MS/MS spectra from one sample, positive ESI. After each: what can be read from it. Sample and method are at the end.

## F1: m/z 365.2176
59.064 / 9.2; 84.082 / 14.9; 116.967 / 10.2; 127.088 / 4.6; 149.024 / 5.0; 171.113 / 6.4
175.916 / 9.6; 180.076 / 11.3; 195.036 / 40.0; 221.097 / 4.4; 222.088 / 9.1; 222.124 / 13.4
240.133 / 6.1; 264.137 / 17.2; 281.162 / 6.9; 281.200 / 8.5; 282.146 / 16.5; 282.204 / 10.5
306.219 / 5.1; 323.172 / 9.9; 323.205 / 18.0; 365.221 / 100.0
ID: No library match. No formula scored well. Precursor loses C3H6 to 323.172. Fragments with one fitting formula: 127.088 C6H11N2O+, 84.082 C5H10N+. Retention time: 11 s.

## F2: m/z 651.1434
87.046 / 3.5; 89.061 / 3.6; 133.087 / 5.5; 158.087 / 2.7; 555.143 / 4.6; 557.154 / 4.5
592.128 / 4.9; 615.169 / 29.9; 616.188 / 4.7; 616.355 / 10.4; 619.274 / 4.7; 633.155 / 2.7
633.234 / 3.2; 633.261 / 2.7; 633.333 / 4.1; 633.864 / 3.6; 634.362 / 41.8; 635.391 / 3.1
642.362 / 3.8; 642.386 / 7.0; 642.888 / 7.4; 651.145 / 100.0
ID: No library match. No formula scored well. Precursor loses HCl to 615.169. Fragments with one fitting formula: 133.087 C6H13O3+, 89.061 C4H9O2+. Retention time: 20 s.

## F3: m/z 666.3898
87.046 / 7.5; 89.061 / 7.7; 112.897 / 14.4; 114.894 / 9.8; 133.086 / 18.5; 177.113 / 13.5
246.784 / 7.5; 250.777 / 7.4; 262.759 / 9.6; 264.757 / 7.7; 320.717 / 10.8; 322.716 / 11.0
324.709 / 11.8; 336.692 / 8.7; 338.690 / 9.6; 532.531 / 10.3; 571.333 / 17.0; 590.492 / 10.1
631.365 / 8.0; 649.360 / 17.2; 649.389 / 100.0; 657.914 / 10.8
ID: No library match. Tentative formulas, best first: C41H52N3O5+ 0.28; C32H60NO11S+ 0.16. Fragments with one fitting formula: 89.061 C4H9O2+. Retention time: 21 s.

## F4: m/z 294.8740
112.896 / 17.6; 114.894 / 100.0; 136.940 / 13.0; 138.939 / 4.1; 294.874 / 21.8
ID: Likely inorganic or metal-containing ion. (p = 0.80). Retention time: 21 s.

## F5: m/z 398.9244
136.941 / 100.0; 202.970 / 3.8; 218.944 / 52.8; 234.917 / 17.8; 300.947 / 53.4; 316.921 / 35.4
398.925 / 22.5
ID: Likely inorganic or metal-containing ion. (p = 0.80). Retention time: 24 s.

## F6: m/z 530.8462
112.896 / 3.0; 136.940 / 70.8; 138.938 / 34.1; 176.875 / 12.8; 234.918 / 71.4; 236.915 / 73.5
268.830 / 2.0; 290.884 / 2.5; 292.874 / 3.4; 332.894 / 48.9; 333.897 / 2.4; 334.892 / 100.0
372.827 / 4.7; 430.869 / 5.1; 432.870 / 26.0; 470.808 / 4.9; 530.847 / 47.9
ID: Likely inorganic or metal-containing ion. (p = 0.80). Retention time: 24 s.

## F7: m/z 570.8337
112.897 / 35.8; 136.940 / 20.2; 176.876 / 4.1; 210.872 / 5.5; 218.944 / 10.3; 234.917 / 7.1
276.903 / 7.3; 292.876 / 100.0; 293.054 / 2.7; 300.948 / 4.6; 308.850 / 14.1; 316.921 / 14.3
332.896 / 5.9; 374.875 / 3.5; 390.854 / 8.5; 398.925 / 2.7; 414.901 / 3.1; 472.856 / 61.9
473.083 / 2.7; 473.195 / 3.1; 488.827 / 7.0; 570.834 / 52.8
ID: Likely inorganic or metal-containing ion. (p = 0.80). Retention time: 25 s.

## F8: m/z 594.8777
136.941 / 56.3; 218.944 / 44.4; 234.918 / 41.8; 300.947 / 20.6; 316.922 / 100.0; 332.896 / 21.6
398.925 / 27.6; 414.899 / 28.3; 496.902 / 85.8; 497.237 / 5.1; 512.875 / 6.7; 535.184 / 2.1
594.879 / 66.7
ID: Likely inorganic or metal-containing ion. (p = 0.80). Retention time: 25 s.

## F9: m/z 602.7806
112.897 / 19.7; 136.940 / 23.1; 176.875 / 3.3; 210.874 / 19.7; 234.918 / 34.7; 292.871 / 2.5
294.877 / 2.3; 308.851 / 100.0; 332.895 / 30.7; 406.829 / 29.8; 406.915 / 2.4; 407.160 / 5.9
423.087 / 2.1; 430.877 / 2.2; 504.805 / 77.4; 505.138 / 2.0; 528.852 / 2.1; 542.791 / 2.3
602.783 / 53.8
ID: Likely inorganic or metal-containing ion. (p = 0.80). Retention time: 25 s.

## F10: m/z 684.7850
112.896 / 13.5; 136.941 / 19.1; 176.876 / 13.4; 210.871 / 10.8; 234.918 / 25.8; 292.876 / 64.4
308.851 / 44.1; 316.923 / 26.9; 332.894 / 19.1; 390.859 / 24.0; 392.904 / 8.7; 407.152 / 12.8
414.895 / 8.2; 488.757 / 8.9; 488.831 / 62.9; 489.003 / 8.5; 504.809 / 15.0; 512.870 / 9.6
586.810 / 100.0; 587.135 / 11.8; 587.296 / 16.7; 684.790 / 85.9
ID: Likely inorganic or metal-containing ion. (p = 0.80). Retention time: 26 s.

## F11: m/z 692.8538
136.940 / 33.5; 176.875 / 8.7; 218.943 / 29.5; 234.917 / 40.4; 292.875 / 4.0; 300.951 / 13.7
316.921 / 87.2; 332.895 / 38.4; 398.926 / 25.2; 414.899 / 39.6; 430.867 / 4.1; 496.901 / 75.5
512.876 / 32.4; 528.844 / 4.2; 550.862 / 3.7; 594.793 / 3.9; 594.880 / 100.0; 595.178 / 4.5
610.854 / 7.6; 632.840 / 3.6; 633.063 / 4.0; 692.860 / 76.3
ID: Likely inorganic or metal-containing ion. (p = 0.80). Retention time: 26 s.

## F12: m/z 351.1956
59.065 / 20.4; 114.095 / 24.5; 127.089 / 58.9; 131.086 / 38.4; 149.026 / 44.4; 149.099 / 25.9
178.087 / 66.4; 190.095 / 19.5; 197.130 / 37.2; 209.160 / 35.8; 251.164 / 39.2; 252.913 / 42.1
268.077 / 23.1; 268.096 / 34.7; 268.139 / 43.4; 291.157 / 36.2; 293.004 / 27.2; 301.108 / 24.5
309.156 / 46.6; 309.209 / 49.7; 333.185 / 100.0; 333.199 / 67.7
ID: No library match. No formula scored well. Precursor loses H2O to 333.185. Fragments with one fitting formula: 131.086 C10H11+. Retention time: 30 s.

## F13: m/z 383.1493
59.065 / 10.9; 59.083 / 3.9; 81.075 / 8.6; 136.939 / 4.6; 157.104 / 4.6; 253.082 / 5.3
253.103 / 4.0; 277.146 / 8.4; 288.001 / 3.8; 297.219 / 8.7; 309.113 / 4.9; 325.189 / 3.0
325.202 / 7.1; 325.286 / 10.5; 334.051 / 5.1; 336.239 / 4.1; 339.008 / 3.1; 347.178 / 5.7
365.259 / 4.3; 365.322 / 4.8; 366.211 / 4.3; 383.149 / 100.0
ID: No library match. No formula scored well. Retention time: 30 s.

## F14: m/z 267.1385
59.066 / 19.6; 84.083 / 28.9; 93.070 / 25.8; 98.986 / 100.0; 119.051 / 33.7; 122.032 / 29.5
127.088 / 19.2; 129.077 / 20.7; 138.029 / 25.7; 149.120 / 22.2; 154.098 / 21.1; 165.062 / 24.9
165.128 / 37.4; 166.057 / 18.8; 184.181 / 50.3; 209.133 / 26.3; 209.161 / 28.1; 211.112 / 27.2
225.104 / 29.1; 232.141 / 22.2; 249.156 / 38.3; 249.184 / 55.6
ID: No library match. No formula scored well. Fragments with one fitting formula: 93.070 C7H9+. Retention time: 32 s.

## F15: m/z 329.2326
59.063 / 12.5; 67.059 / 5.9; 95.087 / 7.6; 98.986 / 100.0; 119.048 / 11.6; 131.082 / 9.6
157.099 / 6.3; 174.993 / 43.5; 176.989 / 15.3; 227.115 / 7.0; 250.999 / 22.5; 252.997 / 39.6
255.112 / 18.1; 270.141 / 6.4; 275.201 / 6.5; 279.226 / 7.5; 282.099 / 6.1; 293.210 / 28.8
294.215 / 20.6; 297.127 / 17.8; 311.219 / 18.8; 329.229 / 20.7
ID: Ion formula probably C18H33O5+. This spectrum alone may not be enough to confirm it. Much of the strong signal is not assigned to this ion. Retention time: 33 s.

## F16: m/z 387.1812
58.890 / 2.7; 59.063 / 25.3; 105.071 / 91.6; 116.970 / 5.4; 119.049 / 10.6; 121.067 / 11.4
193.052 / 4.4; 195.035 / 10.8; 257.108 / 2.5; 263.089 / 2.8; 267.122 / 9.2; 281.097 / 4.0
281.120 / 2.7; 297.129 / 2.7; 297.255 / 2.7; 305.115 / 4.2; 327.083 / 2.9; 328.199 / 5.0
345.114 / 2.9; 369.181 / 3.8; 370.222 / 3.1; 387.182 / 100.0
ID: C22H27O6+; most likely C22H26O6 as [M+H]+. No structure assigned. This scan alone may not settle the call. (p = 0.71). Retention time: 33 s.
Peak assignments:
387.182: precursor
119.049: C8H7O+
105.071: C8H9+
Ranked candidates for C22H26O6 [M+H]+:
Cc1ccc(C2OC3COC(c4ccc(C)cc4)OC3C(C(O)CO)O2)cc1 0.28
Cc1ccc(C2OC3COC(c4ccccc4C)OC3C(C(O)CO)O2)cc1 0.04
Cc1cccc(C2OC3COC(c4cccc(C)c4)OC3C(C(O)CO)O2)c1 0.04
none of these 0.64

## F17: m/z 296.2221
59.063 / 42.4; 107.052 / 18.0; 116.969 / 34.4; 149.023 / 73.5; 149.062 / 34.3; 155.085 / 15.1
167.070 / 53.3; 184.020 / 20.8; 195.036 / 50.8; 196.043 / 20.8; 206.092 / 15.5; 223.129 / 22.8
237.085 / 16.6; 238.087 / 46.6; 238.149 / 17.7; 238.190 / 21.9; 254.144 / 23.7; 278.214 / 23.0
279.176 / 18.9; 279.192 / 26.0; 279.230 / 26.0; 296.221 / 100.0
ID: Ion formula C17H30NO3+; adduct and structure open. Much of the strong signal is not assigned to this ion. Retention time: 35 s.

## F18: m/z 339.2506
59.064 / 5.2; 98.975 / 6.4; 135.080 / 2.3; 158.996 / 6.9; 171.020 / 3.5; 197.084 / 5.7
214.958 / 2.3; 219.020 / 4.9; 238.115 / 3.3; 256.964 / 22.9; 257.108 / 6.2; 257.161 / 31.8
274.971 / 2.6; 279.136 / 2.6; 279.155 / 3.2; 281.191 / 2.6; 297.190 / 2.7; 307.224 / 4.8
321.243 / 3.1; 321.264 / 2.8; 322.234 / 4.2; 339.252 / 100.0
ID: Ion formula probably C18H36NaO4+. Another ion of the same compound would help confirm this. Retention time: 35 s.

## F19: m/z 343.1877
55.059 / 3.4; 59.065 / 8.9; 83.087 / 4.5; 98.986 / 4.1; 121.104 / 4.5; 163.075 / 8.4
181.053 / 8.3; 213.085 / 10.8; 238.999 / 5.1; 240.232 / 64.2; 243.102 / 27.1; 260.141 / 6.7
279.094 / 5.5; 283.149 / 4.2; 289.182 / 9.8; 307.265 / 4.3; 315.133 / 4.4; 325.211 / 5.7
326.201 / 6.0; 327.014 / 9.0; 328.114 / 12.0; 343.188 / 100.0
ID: Ion formula probably C14H32O7P+. This spectrum alone may not be enough to confirm it. Retention time: 35 s.

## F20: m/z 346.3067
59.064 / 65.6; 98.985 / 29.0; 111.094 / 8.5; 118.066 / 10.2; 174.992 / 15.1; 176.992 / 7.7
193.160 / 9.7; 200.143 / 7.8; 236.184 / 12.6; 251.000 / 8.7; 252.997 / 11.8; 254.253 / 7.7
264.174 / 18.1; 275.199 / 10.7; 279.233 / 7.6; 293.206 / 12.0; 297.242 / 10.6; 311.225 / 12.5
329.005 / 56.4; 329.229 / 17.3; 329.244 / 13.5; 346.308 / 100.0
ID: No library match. No formula scored well. Fragments with one fitting formula: 118.066 C8H8N+. Retention time: 35 s.

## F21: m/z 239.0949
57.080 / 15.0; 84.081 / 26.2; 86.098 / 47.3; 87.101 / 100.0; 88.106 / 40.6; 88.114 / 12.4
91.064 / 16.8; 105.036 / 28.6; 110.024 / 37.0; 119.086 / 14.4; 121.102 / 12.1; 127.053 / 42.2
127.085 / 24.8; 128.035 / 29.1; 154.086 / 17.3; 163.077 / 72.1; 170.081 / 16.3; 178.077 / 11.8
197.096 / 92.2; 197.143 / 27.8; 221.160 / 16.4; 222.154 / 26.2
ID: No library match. No formula scored well. Fragments with one fitting formula: 121.102 C9H13+, 119.086 C9H11+, 84.081 C5H10N+. Retention time: 40 s.

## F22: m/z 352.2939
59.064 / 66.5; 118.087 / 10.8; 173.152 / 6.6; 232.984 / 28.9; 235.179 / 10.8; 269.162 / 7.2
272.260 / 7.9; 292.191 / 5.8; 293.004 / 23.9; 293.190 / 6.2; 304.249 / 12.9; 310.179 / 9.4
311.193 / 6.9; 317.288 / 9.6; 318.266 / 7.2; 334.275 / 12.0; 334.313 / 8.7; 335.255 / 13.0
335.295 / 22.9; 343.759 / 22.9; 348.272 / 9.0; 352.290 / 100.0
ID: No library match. No formula scored well. Fragments with one fitting formula: 118.087 C5H12NO2+. Retention time: 50 s.

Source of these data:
Source: Homo sapiens
Material: white subcutaneous adipose tissue
Method: QTOF positive mode
Project: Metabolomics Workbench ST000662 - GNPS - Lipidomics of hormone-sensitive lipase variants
